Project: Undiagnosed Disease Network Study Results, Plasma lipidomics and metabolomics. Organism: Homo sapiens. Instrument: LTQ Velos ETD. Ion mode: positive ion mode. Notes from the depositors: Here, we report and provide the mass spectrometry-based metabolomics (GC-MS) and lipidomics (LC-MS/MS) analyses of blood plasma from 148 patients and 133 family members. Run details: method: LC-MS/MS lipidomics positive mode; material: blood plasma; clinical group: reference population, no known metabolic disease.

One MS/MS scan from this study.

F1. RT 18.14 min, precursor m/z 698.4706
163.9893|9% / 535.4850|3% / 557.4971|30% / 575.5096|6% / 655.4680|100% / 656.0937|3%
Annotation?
Ion C36H70NNaO8P+, likely [M+Na]+ of C36H70NO8P; structure open. Class: Glycerophospholipids. This scan alone may not settle the call. Confidence 0.93.
Fragment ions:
655.4680 = C35H69NaO7P+ (HNCO lost)
